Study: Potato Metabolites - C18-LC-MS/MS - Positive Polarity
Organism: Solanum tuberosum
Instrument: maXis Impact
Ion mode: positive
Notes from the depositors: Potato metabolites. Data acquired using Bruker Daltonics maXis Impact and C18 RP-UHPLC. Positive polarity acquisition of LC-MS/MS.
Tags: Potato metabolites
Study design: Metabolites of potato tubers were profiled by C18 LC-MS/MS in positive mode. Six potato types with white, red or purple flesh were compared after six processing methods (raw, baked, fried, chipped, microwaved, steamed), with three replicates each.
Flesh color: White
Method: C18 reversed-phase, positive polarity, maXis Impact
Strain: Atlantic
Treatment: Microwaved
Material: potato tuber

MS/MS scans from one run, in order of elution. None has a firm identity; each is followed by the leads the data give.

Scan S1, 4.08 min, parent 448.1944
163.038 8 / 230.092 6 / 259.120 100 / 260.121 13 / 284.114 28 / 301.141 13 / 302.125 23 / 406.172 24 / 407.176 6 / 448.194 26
[M+H]+ of C19H25N7O6; best candidate, uncertain: NC1=NC2NCC(CNc3ccc(C(=O)NC(CCC(=O)O)C(=O)O)cc3)NC2C(=O)N1. Likely class: Carboxylic acids and derivatives.
Assigned peaks: 448.194 = precursor; 406.172 = C18H24N5O6+; 302.125 = C14H16N5O3+; 259.120 = C13H15N4O2+; 230.092 = C12H12N3O2+; 163.038 = C9H7O3+
Chance of each structure for C19H25N7O6 [M+H]+: NC1=NC2NCC(CNc3ccc(C(=O)NC(CCC(=O)O)C(=O)O)cc3)NC2C(=O)N1, p=57%; other, p=43%

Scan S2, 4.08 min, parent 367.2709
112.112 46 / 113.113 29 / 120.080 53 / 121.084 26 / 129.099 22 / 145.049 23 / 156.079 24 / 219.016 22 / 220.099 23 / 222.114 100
Tentative composition C19H35N4O3+.

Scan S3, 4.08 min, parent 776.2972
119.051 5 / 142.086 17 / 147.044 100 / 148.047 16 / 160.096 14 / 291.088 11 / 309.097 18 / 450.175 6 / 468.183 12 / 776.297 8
C34H50NO19+; most likely C34H49NO19 as [M+H]+. No structure assigned. Likely class: Cinnamic acids and derivatives.
Assigned peaks: 776.297 = precursor; 450.175 = C22H28NO9+; 309.097 = C15H17O7+; 160.096 = C7H14NO3+; 147.044 = C9H7O2+; 142.086 = C7H12NO2+

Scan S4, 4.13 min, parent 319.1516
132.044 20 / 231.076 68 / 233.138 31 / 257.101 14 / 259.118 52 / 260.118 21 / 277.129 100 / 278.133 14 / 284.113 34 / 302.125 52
C14H19N6O3+; most likely C14H18N6O3 as [M+H]+. No structure assigned. This scan alone may not settle the call.
Assigned peaks: 302.125 = C14H16N5O3+; 284.113 = C14H14N5O2+; 277.129 = C13H17N4O3+; 259.118 = C13H15N4O2+; 233.138 = C12H17N4O+; 231.076 = C12H11N2O3+; 132.044 = C8H6NO+

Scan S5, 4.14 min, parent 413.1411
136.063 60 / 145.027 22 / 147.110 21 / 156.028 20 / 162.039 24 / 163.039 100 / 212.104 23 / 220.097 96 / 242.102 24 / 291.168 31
Tentatively N6-Threonylcarbamoyladenosine, CC(O)C(NC(=O)Nc1ncnc2c1ncn2C1OC(CO)C(O)C1O)C(=O)O or a related isomer (C15H20N6O8, [M+H]+). This scan alone may not settle the call.
Assigned peaks: 220.097 = C12H14NO3+; 163.039 = C9H7O3+; 162.039 = C5H8NO5+; 136.063 = C5H6N5+
Chance of each structure for C15H20N6O8 [M+H]+: N6-Threonylcarbamoyladenosine, CC(O)C(NC(=O)Nc1ncnc2c1ncn2C1OC(CO)C(O)C1O)C(=O)O, p=43%; CC(O)C(NC(=O)Nc1ncnc2c1ncn2C1(CO)OCC(O)C1O)C(=O)O, p=4%; other, p=53%

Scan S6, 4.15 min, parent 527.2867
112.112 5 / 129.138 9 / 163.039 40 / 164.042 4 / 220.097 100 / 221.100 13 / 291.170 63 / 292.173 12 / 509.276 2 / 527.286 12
[M+H]+ of C28H38N4O6; best candidate, uncertain: O=C(C=Cc1ccc(O)c(O)c1)NCCCNCCCCNCCCNC(=O)C=Cc1ccc(O)c(O)c1. Likely class: Cinnamic acids and derivatives.
Assigned peaks: 527.286 = precursor; 291.170 = C16H23N2O3+; 220.097 = C12H14NO3+; 163.039 = C9H7O3+; 129.138 = C7H17N2+; 112.112 = C7H14N+
Chance of each structure for C28H38N4O6 [M+H]+: O=C(C=Cc1ccc(O)c(O)c1)NCCCNCCCCNCCCNC(=O)C=Cc1ccc(O)c(O)c1, p=64%; NCCCNCCCCN(CCCNC(=O)C=Cc1ccc(O)c(O)c1)C(=O)C=Cc1ccc(O)c(O)c1, p=4%; NCCCN(CCCCN(CCCN)C(=O)C=Cc1ccc(O)c(O)c1)C(=O)C=Cc1ccc(O)c(O)c1, p=4%; other, p=28%

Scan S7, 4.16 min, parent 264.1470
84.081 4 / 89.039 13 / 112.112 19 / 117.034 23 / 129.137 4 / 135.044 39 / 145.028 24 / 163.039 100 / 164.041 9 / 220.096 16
Fragments with one fitting formula: 112.112 C7H14N+, 89.039 C7H5+. Formula: undetermined. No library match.

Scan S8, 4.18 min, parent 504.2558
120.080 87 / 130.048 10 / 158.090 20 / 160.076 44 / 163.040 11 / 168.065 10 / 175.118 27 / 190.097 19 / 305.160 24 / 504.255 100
C23H34N7O6+; most likely C23H33N7O6 as [M+H]+. No structure assigned.
Assigned peaks: 504.255 = precursor; 305.160 = C15H21N4O3+; 190.097 = C10H12N3O+; 175.118 = C6H15N4O2+; 168.065 = C8H10NO3+; 160.076 = C10H10NO+; 120.080 = C8H10N+
Chance of each structure for C23H33N7O6 [M+H]+: CC(NC(=O)C1CCC(=O)N1)C(=O)NC(Cc1ccccc1)C(=O)NC(CCCNC(=N)N)C(=O)O (in silico), p=22%; other, p=78%

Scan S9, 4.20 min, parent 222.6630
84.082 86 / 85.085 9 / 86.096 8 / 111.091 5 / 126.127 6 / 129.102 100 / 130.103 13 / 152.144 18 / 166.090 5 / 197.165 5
Formula: undetermined. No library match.

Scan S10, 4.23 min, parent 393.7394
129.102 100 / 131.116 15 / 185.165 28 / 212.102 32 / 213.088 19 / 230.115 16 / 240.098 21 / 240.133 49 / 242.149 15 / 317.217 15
Formula: undetermined. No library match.

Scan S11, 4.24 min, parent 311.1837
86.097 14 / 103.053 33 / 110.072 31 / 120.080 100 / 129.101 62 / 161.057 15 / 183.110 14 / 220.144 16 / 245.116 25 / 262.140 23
Fragments with one fitting formula: 86.097 C5H12N+. Formula: undetermined. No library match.

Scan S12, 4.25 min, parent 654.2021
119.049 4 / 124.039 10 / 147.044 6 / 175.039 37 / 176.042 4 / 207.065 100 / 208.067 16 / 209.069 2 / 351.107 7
Tentative composition C29H36NO16+.
Assigned peaks: 351.107 = C17H19O8+; 207.065 = C11H11O4+; 175.039 = C10H7O3+; 147.044 = C9H7O2+; 124.039 = C6H6NO2+

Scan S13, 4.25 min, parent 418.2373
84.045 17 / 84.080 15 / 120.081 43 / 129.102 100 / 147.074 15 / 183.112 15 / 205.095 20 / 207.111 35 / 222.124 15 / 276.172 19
Fragments with one fitting formula: 120.081 C8H10N+, 84.080 C5H10N+, 84.045 C4H6NO+. Possible markers: 120.081 (phenylalanine immonium), 84.080 (lysine or pipecolate immonium), 84.045 (glutamate or glutamine fragment). Formula: undetermined. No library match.

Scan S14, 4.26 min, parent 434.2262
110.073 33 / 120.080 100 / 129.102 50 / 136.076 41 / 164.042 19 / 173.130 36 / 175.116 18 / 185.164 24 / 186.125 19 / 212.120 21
Fragments with one fitting formula: 120.080 C8H10N+. Possible markers: 120.080 (phenylalanine immonium). Formula: undetermined. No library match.

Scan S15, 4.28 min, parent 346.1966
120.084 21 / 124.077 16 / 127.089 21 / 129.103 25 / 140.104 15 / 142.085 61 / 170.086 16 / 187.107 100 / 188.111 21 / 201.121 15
C15H28N3O6+; most likely C15H27N3O6 as [M+H]+. No structure assigned. This scan alone may not settle the call.
Assigned peaks: 187.107 = C8H15N2O3+; 142.085 = C7H12NO2+; 124.077 = C7H10NO+

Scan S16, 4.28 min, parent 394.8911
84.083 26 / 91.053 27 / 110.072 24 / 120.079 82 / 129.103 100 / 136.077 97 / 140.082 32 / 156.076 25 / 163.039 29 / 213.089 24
Fragments with one fitting formula: 136.077 C8H10NO+. Possible markers: 136.077 (tyrosine immonium). Formula: undetermined. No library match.

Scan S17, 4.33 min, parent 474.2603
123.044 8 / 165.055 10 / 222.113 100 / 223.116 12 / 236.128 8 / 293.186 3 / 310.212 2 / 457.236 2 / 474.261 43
[M+H]+ of C25H35N3O6, probably Di-dihydrocaffeoyl spermidine, O=C(CCc1ccc(O)c(O)c1)NCCCCNCCCNC(=O)CCc1ccc(O)c(O)c1. Likely class: Phenols.
Assigned peaks: 474.261 = precursor; 236.128 = C13H18NO3+; 222.113 = C12H16NO3+; 165.055 = C9H9O3+; 123.044 = C7H7O2+
Chance of each structure for C25H35N3O6 [M+H]+: Di-dihydrocaffeoyl spermidine, O=C(CCc1ccc(O)c(O)c1)NCCCCNCCCNC(=O)CCc1ccc(O)c(O)c1, p=81%; NCCCCN(CCCNC(=O)CCc1ccc(O)c(O)c1)C(=O)CCc1ccc(O)c(O)c1, p=6%; NCCCNCCCCN(C(=O)CCc1ccc(O)c(O)c1)C(=O)CCc1ccc(O)c(O)c1, p=3%; NCCCN(CCCCNC(=O)CCc1ccc(O)c(O)c1)C(=O)CCc1ccc(O)c(O)c1, p=3%; other, p=7%

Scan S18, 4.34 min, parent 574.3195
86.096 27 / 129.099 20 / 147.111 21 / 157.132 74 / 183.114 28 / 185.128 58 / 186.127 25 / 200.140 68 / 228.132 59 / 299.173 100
C24H44N7O9+; most likely C24H43N7O9 as [M+H]+. No structure assigned. This scan alone may not settle the call.
Assigned peaks: 200.140 = C9H18N3O2+; 186.127 = C13H16N+; 185.128 = C9H17N2O2+; 157.132 = C8H17N2O+; 86.096 = C5H12N+

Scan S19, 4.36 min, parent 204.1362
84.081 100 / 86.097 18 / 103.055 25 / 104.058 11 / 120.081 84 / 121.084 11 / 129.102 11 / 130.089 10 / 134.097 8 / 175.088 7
Fragments with one fitting formula: 134.097 C9H12N+, 86.097 C5H12N+, 84.081 C5H10N+. Possible markers: 86.097 (leucine or isoleucine immonium), 84.081 (lysine or pipecolate immonium). Formula: undetermined. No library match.

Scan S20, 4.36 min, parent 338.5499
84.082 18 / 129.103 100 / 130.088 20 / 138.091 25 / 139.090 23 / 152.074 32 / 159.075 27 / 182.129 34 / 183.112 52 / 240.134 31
Formula: undetermined. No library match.

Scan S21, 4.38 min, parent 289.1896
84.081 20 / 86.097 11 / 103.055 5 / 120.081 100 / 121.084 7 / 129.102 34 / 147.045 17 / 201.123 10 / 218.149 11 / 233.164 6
Fragments with one fitting formula: 120.081 C8H10N+, 86.097 C5H12N+, 84.081 C5H10N+. Possible markers: 120.081 (phenylalanine immonium), 84.081 (lysine or pipecolate immonium). Tentative formulas, best first: C17H25N2O2+ (76% of fragment height). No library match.

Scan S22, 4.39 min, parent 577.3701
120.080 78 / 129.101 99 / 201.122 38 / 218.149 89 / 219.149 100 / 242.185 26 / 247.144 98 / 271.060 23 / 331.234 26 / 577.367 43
Tentatively CC(C)CC(NC(=O)C(N)CCCCN)C(=O)NC(C(=O)NC(Cc1ccccc1)C(=O)NC(C)C(=O)O)C(C)C or a related isomer (C29H48N6O6, [M+H]+).
Assigned peaks: 577.367 = precursor; 331.234 = C15H31N4O4+; 247.144 = C14H19N2O2+; 242.185 = C12H24N3O2+; 219.149 = C13H19N2O+; 218.149 = C9H20N3O3+; 120.080 = C8H10N+

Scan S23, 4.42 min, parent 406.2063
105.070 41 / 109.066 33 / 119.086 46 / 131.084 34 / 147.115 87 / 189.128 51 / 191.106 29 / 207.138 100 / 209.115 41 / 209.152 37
C18H32NO9+; most likely C18H28O9 as [M+NH4]+. No structure assigned.
Assigned peaks: 209.152 = C13H21O2+; 209.115 = C12H17O3+; 207.138 = C13H19O2+; 191.106 = C12H15O2+; 189.128 = C13H17O+; 119.086 = C9H11+; 109.066 = C7H9O+; 105.070 = C8H9+

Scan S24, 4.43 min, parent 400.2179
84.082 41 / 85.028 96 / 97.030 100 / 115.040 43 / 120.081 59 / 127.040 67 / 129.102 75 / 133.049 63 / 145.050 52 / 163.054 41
Tentative composition C16H34NO10+. This scan alone may not settle the call.

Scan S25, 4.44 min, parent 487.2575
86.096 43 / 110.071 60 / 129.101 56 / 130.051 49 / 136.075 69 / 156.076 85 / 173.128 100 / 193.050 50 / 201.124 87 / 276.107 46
Fragments with one fitting formula: 86.096 C5H12N+. Possible markers: 86.096 (leucine or isoleucine immonium). Formula: undetermined. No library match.

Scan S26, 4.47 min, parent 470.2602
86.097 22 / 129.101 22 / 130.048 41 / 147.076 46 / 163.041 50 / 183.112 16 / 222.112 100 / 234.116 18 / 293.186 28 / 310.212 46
Fragments with one fitting formula: 86.097 C5H12N+. Possible markers: 86.097 (leucine or isoleucine immonium). Formula: undetermined. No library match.

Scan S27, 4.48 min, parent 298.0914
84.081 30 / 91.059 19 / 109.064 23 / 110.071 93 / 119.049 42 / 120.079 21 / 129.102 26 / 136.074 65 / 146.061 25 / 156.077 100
Fragments with one fitting formula: 84.081 C5H10N+. Possible markers: 84.081 (lysine or pipecolate immonium). Formula: undetermined. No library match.

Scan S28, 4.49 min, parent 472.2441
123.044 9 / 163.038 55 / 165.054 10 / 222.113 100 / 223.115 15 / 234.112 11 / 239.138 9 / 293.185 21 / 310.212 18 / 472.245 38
[M+H]+ of C25H33N3O6; best candidate, uncertain: O=C(C=Cc1ccc(O)c(O)c1)NCCCCNCCCNC(=O)CCc1ccc(O)c(O)c1. Likely class: Phenols.
Assigned peaks: 472.245 = precursor; 310.212 = C16H28N3O3+; 293.185 = C16H25N2O3+; 239.138 = C12H19N2O3+; 234.112 = C13H16NO3+; 222.113 = C12H16NO3+; 165.054 = C9H9O3+; 163.038 = C9H7O3+; 123.044 = C7H7O2+
Chance of each structure for C25H33N3O6 [M+H]+: O=C(C=Cc1ccc(O)c(O)c1)NCCCCNCCCNC(=O)CCc1ccc(O)c(O)c1, p=60%; other, p=40%

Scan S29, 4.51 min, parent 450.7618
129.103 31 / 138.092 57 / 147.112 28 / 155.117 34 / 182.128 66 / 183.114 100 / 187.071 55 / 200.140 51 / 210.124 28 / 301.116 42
Formula: undetermined. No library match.

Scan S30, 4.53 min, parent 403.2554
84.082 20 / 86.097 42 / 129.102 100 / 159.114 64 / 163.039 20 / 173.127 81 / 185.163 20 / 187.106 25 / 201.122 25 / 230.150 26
C18H35N4O6+; most likely C18H34N4O6 as [M+H]+. No structure assigned. This scan alone may not settle the call.
Assigned peaks: 230.150 = C10H20N3O3+; 201.122 = C9H17N2O3+; 187.106 = C8H15N2O3+; 185.163 = C10H21N2O+; 173.127 = C8H17N2O2+; 163.039 = C9H7O3+; 86.097 = C5H12N+

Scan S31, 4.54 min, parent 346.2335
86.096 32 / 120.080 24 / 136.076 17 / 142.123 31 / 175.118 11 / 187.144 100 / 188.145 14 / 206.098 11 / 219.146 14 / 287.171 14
C16H32N3O5+; most likely C16H31N3O5 as [M+H]+. No structure assigned. Likely class: Polypeptides. This scan alone may not settle the call.
Assigned peaks: 187.144 = C9H19N2O2+; 142.123 = C8H16NO+; 136.076 = C8H10NO+; 120.080 = C8H10N+; 86.096 = C5H12N+
Chance of each structure for C16H31N3O5 [M+H]+: Thr-Ile-Leu, CCC(C)C(NC(=O)C(N)C(C)O)C(=O)NC(CC(C)C)C(=O)O, p=9%; Thr-Ile-Ile, CCC(C)C(NC(=O)C(NC(=O)C(N)C(C)O)C(C)CC)C(=O)O, p=7%; Thr-Leu-Ile, CCC(C)C(NC(=O)C(CC(C)C)NC(=O)C(N)C(C)O)C(=O)O, p=5%; Thr-Leu-Leu, CC(C)CC(NC(=O)C(CC(C)C)NC(=O)C(N)C(C)O)C(=O)O, p=4%; other, p=75%

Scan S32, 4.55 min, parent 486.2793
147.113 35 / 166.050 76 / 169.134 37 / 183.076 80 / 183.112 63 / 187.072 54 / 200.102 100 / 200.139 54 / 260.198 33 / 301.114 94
Fragments with one fitting formula: 169.134 C9H17N2O+. Formula: undetermined. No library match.

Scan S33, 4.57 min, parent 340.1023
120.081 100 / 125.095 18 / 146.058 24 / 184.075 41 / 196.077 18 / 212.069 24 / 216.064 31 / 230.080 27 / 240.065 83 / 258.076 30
Tentative formulas, best first: C15H18NO8+ (87% of fragment height). Assuming C15H18NO8+: fragments: 258.076 C14H12NO4+, 240.065 C14H10NO3+, 230.080 C13H12NO3+, 216.064 C12H10NO3+, 212.069 C13H10NO2+, 196.077 C13H10NO+, 184.075 C12H10NO+, 125.095 C8H13O+, 120.081 C8H10N+. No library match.

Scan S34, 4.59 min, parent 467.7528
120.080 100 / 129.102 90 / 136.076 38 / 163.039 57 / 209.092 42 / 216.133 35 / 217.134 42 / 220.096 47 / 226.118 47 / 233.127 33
Fragments with one fitting formula: 120.080 C8H10N+. Possible markers: 120.080 (phenylalanine immonium). Formula: undetermined. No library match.
